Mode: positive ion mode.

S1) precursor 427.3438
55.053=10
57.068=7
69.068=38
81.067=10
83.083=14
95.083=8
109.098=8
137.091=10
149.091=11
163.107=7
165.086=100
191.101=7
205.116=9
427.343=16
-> By mass alone: 163.107 C6H15N2O3+, 149.091 C5H13N2O3+. Retention time: 8.8 min.

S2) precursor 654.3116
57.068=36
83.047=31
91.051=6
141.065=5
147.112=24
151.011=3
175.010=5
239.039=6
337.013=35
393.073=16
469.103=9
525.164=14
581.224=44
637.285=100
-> Losses from the precursor: NH3 to 637.285. By mass alone: 147.112 C6H15N2O2+. Retention time: 8.7 min.

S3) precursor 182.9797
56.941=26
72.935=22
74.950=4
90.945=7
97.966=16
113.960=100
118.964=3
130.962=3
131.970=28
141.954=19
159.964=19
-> Likely inorganic or metal-containing ion. Retention time: 8.9 min.

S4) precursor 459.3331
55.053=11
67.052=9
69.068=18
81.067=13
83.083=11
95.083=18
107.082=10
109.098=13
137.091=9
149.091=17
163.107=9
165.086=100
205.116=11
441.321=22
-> Losses from the precursor: H2O to 441.321. By mass alone: 149.091 C5H13N2O3+. Retention time: 8.6 min.

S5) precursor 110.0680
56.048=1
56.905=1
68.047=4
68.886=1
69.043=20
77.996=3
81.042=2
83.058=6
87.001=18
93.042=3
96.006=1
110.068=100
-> Losses from the precursor: NH3 to 93.042, HCN to 83.058. Retention time: 8.8 min.

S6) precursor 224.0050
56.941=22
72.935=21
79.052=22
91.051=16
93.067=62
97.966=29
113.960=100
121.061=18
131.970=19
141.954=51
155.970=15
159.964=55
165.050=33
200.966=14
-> Likely inorganic or metal-containing ion. Retention time: 8.2 min.

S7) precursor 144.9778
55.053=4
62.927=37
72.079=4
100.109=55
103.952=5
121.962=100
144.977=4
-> Likely inorganic or metal-containing ion. Retention time: 8.8 min.

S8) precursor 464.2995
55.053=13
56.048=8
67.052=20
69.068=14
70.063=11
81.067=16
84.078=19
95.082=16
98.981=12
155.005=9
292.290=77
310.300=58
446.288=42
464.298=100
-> Losses from the precursor: H2O to 446.288. Retention time: 8.0 min.

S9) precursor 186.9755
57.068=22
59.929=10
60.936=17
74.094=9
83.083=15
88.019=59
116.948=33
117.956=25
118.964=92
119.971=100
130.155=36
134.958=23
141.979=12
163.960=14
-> Likely inorganic or metal-containing ion. Retention time: 8.3 min.

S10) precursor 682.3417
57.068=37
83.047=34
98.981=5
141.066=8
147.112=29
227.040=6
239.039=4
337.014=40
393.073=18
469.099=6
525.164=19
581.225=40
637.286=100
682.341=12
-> Losses from the precursor: C2H7N to 637.286. By mass alone: 141.066 C6H9N2O2+. Retention time: 8.7 min.

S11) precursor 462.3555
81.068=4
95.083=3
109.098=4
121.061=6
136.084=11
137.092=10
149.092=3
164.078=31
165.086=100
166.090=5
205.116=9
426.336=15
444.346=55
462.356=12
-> Losses from the precursor: H2O to 444.346, 2 H2O to 426.336. Retention time: 8.7 min.

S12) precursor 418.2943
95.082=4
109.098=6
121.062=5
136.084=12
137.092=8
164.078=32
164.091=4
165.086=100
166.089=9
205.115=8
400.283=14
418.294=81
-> Best ion formula, uncertain: C23H41NNaO4+. This ion alone may not settle the call. Some main peaks are unassigned, so the spectrum may be mixed. Retention time: 8.5 min.

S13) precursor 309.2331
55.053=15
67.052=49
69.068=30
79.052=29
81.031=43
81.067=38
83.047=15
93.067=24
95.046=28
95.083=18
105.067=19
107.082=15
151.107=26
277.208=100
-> Losses from the precursor: CH4O to 277.208. Retention time: 8.4 min.

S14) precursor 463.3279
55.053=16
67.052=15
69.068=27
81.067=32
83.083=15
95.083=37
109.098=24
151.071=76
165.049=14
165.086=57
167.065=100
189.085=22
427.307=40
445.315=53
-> Losses from the precursor: 2 H2O to 427.307. Retention time: 8.2 min.

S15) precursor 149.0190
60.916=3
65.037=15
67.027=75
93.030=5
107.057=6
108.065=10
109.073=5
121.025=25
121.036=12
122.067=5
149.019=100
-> Losses from the precursor: CO to 121.025. Retention time: 7.8 min.

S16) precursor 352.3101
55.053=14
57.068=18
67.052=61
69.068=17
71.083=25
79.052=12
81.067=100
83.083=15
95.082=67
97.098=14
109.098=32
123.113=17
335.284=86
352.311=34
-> Losses from the precursor: NH3 to 335.284. Retention time: 8.4 min.

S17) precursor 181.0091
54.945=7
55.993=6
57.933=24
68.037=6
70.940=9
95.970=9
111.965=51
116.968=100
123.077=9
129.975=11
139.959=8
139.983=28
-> Likely inorganic or metal-containing ion. Retention time: 8.3 min.

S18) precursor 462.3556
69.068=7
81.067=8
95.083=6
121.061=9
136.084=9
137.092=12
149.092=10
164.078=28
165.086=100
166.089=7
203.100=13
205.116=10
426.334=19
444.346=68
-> Best ion formula, uncertain: C28H48NO4+. A better scan would help confirm this. Some main peaks are unassigned, so the spectrum may be mixed. Retention time: 8.1 min.

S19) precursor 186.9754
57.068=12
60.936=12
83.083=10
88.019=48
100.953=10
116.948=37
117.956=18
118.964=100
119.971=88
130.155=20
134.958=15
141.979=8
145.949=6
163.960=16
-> Likely inorganic or metal-containing ion. Retention time: 7.8 min.

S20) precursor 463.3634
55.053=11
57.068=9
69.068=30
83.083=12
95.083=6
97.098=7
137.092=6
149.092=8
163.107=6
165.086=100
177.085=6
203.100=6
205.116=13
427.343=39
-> Losses from the precursor: 2 H2O to 427.343. By mass alone: 149.092 C5H13N2O3+. Retention time: 8.8 min.

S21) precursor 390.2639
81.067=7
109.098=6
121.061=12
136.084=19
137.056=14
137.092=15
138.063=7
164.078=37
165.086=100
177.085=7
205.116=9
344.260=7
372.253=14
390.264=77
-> Best ion formula, uncertain: C21H37NNaO4+. This ion alone may not settle the call. Some main peaks are unassigned, so the spectrum may be mixed. Retention time: 8.0 min.

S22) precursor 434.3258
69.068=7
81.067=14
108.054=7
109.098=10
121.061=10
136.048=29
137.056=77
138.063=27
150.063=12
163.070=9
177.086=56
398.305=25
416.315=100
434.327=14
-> Losses from the precursor: H2O to 416.315, 2 H2O to 398.305. Retention time: 8.2 min.

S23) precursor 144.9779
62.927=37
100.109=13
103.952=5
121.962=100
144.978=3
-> Likely inorganic or metal-containing ion. Retention time: 8.0 min.

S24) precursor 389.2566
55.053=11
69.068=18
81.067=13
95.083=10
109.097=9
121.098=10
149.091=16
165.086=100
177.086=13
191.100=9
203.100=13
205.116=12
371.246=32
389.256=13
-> Losses from the precursor: H2O to 371.246. Retention time: 8.0 min.

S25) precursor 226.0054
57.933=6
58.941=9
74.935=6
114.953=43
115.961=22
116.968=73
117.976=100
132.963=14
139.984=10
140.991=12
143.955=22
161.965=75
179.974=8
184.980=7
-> Likely inorganic or metal-containing ion. Retention time: 8.2 min.

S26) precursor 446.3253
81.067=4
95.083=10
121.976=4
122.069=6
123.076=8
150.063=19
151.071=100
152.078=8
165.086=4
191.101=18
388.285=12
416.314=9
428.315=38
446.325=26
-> Best ion formula, uncertain: C27H44NO4+. A better scan would help confirm this. Some main peaks are unassigned, so the spectrum may be mixed. Retention time: 8.6 min.

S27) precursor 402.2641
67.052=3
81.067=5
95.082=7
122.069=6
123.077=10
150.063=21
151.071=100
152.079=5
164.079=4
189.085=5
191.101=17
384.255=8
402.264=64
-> Best ion formula, uncertain: C22H37NNaO4+. This ion alone may not settle the call. Some main peaks are unassigned, so the spectrum may be mixed. Retention time: 8.1 min.

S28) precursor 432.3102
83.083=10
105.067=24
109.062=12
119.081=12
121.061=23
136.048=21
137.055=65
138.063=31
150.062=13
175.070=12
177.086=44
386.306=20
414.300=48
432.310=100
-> Losses from the precursor: H2O to 414.300, CH2O2 to 386.306. By mass alone: 119.081 C4H11N2O2+. Retention time: 8.7 min.

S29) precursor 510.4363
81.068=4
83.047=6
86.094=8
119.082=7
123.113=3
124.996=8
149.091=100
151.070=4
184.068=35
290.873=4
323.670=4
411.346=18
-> By mass alone: 149.091 C5H13N2O3+, 119.082 C4H11N2O2+. Retention time: 7.9 min.

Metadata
Species: Mus musculus
Acquired on: Q Exactive
Project: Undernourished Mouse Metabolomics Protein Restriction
